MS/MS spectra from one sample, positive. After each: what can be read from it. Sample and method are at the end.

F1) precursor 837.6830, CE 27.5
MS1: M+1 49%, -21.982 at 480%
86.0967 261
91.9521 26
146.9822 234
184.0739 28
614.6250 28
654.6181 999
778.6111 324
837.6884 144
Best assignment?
Likely the lipid SM 42:1;O2 (C47H95N2O6P, [M+Na]+). Confidence 0.84. Retention 17.1 min.
Peak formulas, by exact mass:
  86.0967 C5H12N+
  146.9822 C2H5NaO4P+
  778.6111 C44H86NNaO6P+ (C3H9N lost)
  837.6884 C47H95N2NaO6P+ precursor

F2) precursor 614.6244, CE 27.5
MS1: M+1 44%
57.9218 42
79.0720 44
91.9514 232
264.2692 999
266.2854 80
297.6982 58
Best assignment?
Tentatively the lipid Cer 42:1;O2 (C42H83NO3, [M+H-2H2O]+). A better scan would help confirm this. Confidence 0.77. Retention 17.1 min.
Peak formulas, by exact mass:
  264.2692 C18H34N+
  266.2854 C18H36N+

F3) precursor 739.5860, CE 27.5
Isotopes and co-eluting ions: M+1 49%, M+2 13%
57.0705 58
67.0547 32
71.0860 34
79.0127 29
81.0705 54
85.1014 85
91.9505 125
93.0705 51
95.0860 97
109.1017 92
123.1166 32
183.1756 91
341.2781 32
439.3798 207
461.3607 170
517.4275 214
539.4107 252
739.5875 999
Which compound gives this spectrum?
Ion C45H80NaO6+, likely [M+Na]+ of C45H80O6; structure open. A better scan would help confirm this. Confidence 0.91. Retention 17.1 min.
Peak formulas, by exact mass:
  57.0705 C4H9+
  67.0547 C5H7+
  71.0860 C5H11+
  81.0705 C6H9+
  85.1014 C6H13+
  93.0705 C7H9+
  95.0860 C7H11+
  109.1017 C8H13+
  123.1166 C9H15+
  183.1756 C12H23O+
  539.4107 C33H56NaO4+
  739.5875 C45H80NaO6+ precursor

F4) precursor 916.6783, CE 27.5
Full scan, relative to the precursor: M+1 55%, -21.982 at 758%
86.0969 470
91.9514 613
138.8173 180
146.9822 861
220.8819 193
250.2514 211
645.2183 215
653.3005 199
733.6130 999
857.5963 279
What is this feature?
Likely the lipid PC 44:4 (C52H96NO8P, [M+Na]+). This ion alone may not settle the call. Confidence 0.90. Retention 17.1 min.
Peak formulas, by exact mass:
  86.0969 C5H12N+
  146.9822 C2H5NaO4P+

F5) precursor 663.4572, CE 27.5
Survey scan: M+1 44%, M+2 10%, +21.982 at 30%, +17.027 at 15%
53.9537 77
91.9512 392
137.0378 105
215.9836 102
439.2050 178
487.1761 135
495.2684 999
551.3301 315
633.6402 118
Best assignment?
[M+H]+ of C42H63O4P; probably Tris(2,4-di-tert-butylphenyl)phosphate, CC(C)(C)c1ccc(OP(=O)(Oc2ccc(C(C)(C)C)cc2C(C)(C)C)Oc2ccc(C(C)(C)C)cc2C(C)(C)C)c(C(C)(C)C)c1 or a near isomer. Confidence 0.85. Retention 17.1 min.
Peak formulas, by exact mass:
  439.2050 C26H32O4P+
  495.2684 C30H40O4P+ (C12H24 lost)
  551.3301 C34H48O4P+ (C8H16 lost)
Candidates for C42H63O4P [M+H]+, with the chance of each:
  37% Tris(2,4-di-tert-butylphenyl)phosphate, CC(C)(C)c1ccc(OP(=O)(Oc2ccc(C(C)(C)C)cc2C(C)(C)C)Oc2ccc(C(C)(C)C)cc2C(C)(C)C)c(C(C)(C)C)c1
  4% tris(3,5-ditert-butylphenyl) phosphate, CC(C)(C)c1cc(OP(=O)(Oc2cc(C(C)(C)C)cc(C(C)(C)C)c2)Oc2cc(C(C)(C)C)cc(C(C)(C)C)c2)cc(C(C)(C)C)c1
  59% other

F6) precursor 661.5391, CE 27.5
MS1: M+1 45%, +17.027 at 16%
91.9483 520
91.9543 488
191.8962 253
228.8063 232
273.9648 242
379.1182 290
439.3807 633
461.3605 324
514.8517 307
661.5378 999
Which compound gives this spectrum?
Composition C39H74NaO6+; not identified further. A better scan would help confirm this. Some main peaks are unassigned, so the spectrum may be mixed. Retention 17.1 min.

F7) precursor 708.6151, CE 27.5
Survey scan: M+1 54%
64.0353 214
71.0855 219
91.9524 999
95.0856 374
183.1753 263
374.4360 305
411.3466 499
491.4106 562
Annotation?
Composition C43H82NO6+; not identified further. Confidence 0.93. Retention 17.1 min.
Peak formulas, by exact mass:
  71.0855 C5H11+
  95.0856 C7H11+
  183.1753 C12H23O+
  411.3466 C25H47O4+
  491.4106 C31H55O4+

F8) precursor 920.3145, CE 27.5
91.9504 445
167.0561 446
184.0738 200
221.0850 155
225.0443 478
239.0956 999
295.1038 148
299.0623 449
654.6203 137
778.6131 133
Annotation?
Likely siloxane background ion. Confidence 0.95. Retention 17.1 min.

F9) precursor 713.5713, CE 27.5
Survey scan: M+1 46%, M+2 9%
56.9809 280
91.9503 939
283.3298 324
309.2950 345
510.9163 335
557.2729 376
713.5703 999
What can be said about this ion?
Composition C43H78NaO6+; not identified further. This ion alone may not settle the call. Some main peaks are unassigned, so the spectrum may be mixed. Retention 17.1 min.

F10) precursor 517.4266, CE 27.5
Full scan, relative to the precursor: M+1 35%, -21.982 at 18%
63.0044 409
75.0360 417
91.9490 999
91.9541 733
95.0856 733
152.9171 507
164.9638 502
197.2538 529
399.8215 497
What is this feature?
Ion formula probably C31H58NaO4+. This ion alone may not settle the call. Some main peaks are unassigned, so the spectrum may be mixed. Retention 17.1 min.

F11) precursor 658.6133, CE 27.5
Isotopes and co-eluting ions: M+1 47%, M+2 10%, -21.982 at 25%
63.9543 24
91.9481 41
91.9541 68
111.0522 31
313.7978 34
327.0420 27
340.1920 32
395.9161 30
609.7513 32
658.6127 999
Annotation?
Likely inorganic or metal-containing ion. Confidence 0.65. Retention 17.2 min.

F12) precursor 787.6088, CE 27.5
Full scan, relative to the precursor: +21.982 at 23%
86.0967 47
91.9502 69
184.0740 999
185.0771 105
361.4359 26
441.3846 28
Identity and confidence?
Ion formula probably C44H85NO8P+. Likely class: Glycerophospholipids. The selected precursor is its M+1 isotope peak. Confidence 0.87. Retention 17.2 min.

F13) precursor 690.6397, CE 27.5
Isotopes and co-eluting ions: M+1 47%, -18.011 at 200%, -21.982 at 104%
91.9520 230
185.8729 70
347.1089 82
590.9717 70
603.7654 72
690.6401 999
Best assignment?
Likely inorganic or metal-containing ion. Confidence 0.65. Retention 17.2 min.

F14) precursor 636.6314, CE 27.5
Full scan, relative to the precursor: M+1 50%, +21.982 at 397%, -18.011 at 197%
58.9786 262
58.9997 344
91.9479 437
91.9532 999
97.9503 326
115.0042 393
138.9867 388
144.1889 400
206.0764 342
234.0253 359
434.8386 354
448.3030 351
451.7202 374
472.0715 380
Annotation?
Ion formula probably C41H82NO3+. A better scan would help confirm this. Some main peaks are unassigned, so the spectrum may be mixed. Retention 17.2 min.

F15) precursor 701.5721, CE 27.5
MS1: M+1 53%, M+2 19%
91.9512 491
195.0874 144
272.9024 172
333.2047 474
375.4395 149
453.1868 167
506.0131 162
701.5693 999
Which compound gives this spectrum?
Composition C42H78NaO6+; not identified further. This ion alone may not settle the call. Retention 17.2 min.

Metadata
Sample origin: Mus musculus
Acquired on: Thermo Q Exactive Orbitrap
Study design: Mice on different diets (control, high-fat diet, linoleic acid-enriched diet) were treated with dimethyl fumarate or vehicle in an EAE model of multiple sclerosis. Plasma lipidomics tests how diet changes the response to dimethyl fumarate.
Medium: linoleic acid-enriched diet
Material: blood plasma
Treatment: dimethyl fumarate
Sample: chromatography: Reversed phase; Thermo Acclaim C30 (150 x 2.1mm,3um)
Project: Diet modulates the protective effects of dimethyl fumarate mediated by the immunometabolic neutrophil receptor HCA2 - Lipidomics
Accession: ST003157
